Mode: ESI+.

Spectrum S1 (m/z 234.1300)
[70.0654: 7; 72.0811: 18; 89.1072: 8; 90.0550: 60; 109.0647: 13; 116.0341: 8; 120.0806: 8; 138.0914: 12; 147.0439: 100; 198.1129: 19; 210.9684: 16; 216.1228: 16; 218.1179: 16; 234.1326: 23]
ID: Fragments with one fitting formula: 120.0806 C8H10N+, 72.0811 C4H10N+, 70.0654 C4H8N+. Retention time: 1.2 min.

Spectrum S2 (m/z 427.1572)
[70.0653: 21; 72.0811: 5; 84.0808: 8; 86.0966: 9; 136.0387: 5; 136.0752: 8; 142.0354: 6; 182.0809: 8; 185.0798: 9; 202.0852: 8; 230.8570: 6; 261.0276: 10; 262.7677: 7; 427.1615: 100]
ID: Fragments with one fitting formula: 86.0966 C5H12N+, 84.0808 C5H10N+, 72.0811 C4H10N+, 70.0653 C4H8N+. Retention time: 1.3 min.

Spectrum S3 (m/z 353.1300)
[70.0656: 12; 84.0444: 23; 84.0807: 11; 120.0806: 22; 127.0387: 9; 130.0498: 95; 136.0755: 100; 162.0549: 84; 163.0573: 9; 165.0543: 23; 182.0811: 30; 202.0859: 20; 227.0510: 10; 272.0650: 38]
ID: Fragments with one fitting formula: 136.0755 C8H10NO+, 130.0498 C5H8NO3+, 127.0387 C6H7O3+, 120.0806 C8H10N+, 84.0807 C5H10N+, 84.0444 C4H6NO+, 70.0656 C4H8N+. Retention time: 1.3 min.

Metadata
Source given for the study: C57BL/6N
Mass spectrometer: Q Exactive
Material: control food
Method: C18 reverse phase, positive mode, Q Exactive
Latitude and longitude as deposited: 42.06 N, 87.67 W
Extract: methanol-water (1:1)
Time: surgery
Data set: ONR Primary - Stool
Repository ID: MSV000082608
